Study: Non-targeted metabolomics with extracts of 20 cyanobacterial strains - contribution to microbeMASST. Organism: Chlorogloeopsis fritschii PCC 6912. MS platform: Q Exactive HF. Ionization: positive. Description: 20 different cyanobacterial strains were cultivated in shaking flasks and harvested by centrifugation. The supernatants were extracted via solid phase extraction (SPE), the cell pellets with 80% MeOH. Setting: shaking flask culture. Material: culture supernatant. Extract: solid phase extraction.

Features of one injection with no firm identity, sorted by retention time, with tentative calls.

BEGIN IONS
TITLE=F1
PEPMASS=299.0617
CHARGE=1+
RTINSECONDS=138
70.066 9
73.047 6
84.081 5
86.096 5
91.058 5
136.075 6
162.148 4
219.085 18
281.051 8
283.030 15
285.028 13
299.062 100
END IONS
Losses from the precursor: H2O to 281.051. Small ions: 86.096 C5H12N+, 84.081 C5H10N+, 70.066 C4H8N+. Commonly read as 86.096 (leucine or isoleucine immonium), 84.081 (lysine or pipecolate immonium), 70.066 (proline immonium), though other structures fit.

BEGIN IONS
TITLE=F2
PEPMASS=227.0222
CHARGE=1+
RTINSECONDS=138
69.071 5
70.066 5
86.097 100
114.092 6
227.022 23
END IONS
Small ions: 69.071 C5H9+.

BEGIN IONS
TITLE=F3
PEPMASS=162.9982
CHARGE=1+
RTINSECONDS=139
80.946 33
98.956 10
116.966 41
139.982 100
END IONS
Likely inorganic or metal-containing ion.

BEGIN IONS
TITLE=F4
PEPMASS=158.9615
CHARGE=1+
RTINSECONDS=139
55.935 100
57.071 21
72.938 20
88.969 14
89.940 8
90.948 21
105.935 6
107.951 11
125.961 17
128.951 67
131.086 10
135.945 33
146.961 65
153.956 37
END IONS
Likely inorganic or metal-containing ion.

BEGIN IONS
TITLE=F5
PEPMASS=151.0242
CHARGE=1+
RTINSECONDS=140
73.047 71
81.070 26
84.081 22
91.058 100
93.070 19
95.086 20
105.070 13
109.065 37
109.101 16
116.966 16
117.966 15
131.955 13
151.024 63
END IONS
Not annotated.

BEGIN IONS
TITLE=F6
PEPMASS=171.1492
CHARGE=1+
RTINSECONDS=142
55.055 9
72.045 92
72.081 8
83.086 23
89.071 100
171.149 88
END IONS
C9H19N2O+; most likely C9H18N2O as [M+H]+. No structure assigned.
Chance of each structure for C9H18N2O [M+H]+: 3-Cyclohexyl-1,1-dimethylurea, CN(C)C(=O)NC1CCCCC1, p=0.28; none of these, p=0.72
Annotated peaks: 55.055 = C4H7+; 72.045 = C3H6NO+ (loss of C6H13N); 72.081 = C4H10N+ (loss of C5H9NO); 83.086 = C6H11+ (loss of C3H8N2O); 89.071 = C3H9N2O+ (loss of C6H10); 171.149 = C9H19N2O+ precursor

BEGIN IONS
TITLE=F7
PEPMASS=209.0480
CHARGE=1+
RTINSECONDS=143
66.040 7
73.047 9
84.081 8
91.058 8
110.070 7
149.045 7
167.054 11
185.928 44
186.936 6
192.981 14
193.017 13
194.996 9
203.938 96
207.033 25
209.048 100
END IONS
Likely inorganic or metal-containing ion. This scan alone may not settle the call.

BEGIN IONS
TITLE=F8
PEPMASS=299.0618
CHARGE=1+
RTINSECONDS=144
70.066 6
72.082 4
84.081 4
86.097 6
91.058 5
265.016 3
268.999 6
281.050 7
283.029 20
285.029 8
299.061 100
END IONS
Small ions: 86.097 C5H12N+, 84.081 C5H10N+. Commonly read as 86.097 (leucine or isoleucine immonium), 84.081 (lysine or pipecolate immonium), though other structures fit.

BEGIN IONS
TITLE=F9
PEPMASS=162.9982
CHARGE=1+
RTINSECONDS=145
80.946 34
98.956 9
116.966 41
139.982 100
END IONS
Likely inorganic or metal-containing ion.

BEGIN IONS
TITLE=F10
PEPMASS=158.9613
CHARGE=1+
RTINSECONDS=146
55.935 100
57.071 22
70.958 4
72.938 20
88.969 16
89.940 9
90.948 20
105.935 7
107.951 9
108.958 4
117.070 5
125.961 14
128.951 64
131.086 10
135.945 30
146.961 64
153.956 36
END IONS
Likely inorganic or metal-containing ion.

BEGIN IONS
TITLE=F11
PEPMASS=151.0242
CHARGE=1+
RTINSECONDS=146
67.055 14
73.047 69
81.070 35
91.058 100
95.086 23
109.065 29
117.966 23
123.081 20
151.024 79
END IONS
No confident match or formula.

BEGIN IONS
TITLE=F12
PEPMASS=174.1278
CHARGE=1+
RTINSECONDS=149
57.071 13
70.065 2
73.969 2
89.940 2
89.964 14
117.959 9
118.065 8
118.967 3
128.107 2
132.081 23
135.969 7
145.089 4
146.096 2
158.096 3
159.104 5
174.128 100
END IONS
[M+H]+ of C12H15N; best candidate, uncertain: 2,2,4-Trimethyl-1,2-dihydroquinoline, CC1=CC(C)(C)Nc2ccccc21.
Chance of each structure for C12H15N [M+H]+: 2,2,4-Trimethyl-1,2-dihydroquinoline, CC1=CC(C)(C)Nc2ccccc21, p=0.60; 3-tert-butyl-1H-indole, CC(C)(C)c1c[nH]c2ccccc12, p=0.06; 2-tert-butyl-3H-indole, CC(C)(C)C1=Nc2ccccc2C1, p=0.04; none of these, p=0.30
Annotated peaks: 57.071 = C4H9+; 70.065 = C4H8N+; 118.065 = C8H8N+ (loss of C4H8); 132.081 = C9H10N+ (loss of C3H6); 145.089 = C10H11N+•; 146.096 = C10H12N+ (loss of C2H4); 158.096 = C11H12N+ (loss of CH4); 159.104 = C11H13N+•; 174.128 = C12H16N+ precursor

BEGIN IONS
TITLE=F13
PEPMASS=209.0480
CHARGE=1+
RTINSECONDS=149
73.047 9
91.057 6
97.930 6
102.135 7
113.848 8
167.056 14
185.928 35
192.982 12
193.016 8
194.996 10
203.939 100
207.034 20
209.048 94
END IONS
Likely inorganic or metal-containing ion. This scan alone may not settle the call.

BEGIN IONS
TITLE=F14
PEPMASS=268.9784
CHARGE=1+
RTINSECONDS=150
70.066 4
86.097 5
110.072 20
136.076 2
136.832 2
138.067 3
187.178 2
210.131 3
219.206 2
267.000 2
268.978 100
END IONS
No confident match or formula.

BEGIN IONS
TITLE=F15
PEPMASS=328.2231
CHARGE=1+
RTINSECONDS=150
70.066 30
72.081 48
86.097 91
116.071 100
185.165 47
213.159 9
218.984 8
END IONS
[M+H]+ of C16H29N3O4; a weak lead is Leu-Val-Pro, CC(C)CC(N)C(=O)NC(C(=O)N1CCCC1C(=O)O)C(C)C or something close to it. Likely class: Carboxylic acids and derivatives.
Chance of each structure for C16H29N3O4 [M+H]+: Ile-Val-Pro, CCC(C)C(N)C(=O)NC(C(=O)N1CCCC1C(=O)O)C(C)C, p=0.10; Val-Ile-Pro, CCC(C)C(NC(=O)C(N)C(C)C)C(=O)N1CCCC1C(=O)O, p=0.08; Leu-Val-Pro, CC(C)CC(N)C(=O)NC(C(=O)N1CCCC1C(=O)O)C(C)C, p=0.06; Val-Leu-Pro, CC(C)CC(NC(=O)C(N)C(C)C)C(=O)N1CCCC1C(=O)O, p=0.04; none of these, p=0.72
Annotated peaks: 70.066 = C4H8N+; 72.081 = C4H10N+; 86.097 = C5H12N+; 116.071 = C5H10NO2+; 185.165 = C10H21N2O+

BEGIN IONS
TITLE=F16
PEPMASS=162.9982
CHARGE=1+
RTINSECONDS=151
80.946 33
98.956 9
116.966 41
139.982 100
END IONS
Likely inorganic or metal-containing ion.

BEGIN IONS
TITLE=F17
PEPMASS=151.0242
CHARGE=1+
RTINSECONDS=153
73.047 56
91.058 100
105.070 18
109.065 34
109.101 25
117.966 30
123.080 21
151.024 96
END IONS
Unknown.

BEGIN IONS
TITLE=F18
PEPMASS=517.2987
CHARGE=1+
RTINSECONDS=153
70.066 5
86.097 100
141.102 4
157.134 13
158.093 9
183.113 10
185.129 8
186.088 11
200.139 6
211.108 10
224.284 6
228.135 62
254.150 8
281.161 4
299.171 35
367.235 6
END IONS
[M+H]+ of C22H40N6O8; a weak lead is CCC(C)C(NC(=O)C(N)CC(C)C)C(=O)NC(CC(N)=O)C(=O)NC(C)C(=O)NC(CO)C(=O)O or something close to it. Likely class: Carboxylic acids and derivatives.
Annotated peaks: 70.066 = C4H8N+; 86.097 = C5H12N+; 141.102 = C7H13N2O+; 157.134 = C8H17N2O+; 158.093 = C6H12N3O2+; 183.113 = C9H15N2O2+; 185.129 = C9H17N2O2+; 186.088 = C7H12N3O3+; 200.139 = C9H18N3O2+; 211.108 = C10H15N2O3+; 228.135 = C10H18N3O3+; 254.150 = C12H20N3O3+

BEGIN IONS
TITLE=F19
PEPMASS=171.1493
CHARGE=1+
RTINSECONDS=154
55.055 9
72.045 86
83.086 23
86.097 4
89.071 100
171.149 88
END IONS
C9H19N2O+; most likely C9H18N2O as [M+H]+. No structure assigned.
Chance of each structure for C9H18N2O [M+H]+: 3-Cyclohexyl-1,1-dimethylurea, CN(C)C(=O)NC1CCCCC1, p=0.28; none of these, p=0.72
Annotated peaks: 55.055 = C4H7+; 72.045 = C3H6NO+ (loss of C6H13N); 83.086 = C6H11+ (loss of C3H8N2O); 86.097 = C5H12N+ (loss of C4H7NO); 89.071 = C3H9N2O+ (loss of C6H10); 171.149 = C9H19N2O+ precursor

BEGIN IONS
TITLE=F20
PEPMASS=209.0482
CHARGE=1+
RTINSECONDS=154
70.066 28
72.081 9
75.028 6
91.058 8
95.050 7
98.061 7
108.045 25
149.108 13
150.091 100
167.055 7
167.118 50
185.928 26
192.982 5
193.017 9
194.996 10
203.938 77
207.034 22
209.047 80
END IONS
Likely inorganic or metal-containing ion. This scan alone may not settle the call.

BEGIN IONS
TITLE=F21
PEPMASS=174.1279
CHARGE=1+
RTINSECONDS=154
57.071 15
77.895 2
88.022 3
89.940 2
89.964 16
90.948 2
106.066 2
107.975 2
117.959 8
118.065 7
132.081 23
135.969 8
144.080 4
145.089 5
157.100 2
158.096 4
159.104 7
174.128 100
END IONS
[M+H]+ of C12H15N; best candidate, uncertain: 2,2,4-Trimethyl-1,2-dihydroquinoline, CC1=CC(C)(C)Nc2ccccc21.
Chance of each structure for C12H15N [M+H]+: 2,2,4-Trimethyl-1,2-dihydroquinoline, CC1=CC(C)(C)Nc2ccccc21, p=0.60; 3-tert-butyl-1H-indole, CC(C)(C)c1c[nH]c2ccccc12, p=0.06; 2-tert-butyl-3H-indole, CC(C)(C)C1=Nc2ccccc2C1, p=0.04; none of these, p=0.30
Annotated peaks: 57.071 = C4H9+; 106.066 = C7H8N+ (loss of C5H8); 118.065 = C8H8N+ (loss of C4H8); 132.081 = C9H10N+ (loss of C3H6); 145.089 = C10H11N+•; 158.096 = C11H12N+ (loss of CH4); 159.104 = C11H13N+•; 174.128 = C12H16N+ precursor

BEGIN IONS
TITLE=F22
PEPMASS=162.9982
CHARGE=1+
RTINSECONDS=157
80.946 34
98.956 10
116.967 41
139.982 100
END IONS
Likely inorganic or metal-containing ion.

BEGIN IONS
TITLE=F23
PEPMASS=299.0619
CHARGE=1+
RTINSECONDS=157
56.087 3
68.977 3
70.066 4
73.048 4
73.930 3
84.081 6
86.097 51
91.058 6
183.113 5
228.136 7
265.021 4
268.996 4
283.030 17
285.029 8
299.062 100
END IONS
Small ions: 86.097 C5H12N+, 84.081 C5H10N+. Commonly read as 86.097 (leucine or isoleucine immonium), though other structures fit.

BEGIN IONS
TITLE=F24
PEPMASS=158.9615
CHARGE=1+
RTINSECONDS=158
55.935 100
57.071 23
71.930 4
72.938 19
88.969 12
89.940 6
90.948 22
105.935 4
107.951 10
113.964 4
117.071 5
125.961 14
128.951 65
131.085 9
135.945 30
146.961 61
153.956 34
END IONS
Likely inorganic or metal-containing ion.

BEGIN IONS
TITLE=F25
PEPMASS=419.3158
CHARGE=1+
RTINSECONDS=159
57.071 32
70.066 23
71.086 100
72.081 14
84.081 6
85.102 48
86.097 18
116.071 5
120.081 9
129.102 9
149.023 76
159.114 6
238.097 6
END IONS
Small ions: 149.023 C8H5O3+, 129.102 C6H13N2O+, 120.081 C8H10N+, 116.071 C5H10NO2+, 86.097 C5H12N+, 85.102 C6H13+, 84.081 C5H10N+, 72.081 C4H10N+, 71.086 C5H11+, 70.066 C4H8N+. Commonly read as 149.023 (phthalate), 86.097 (leucine or isoleucine immonium), 70.066 (proline immonium), though other structures fit.
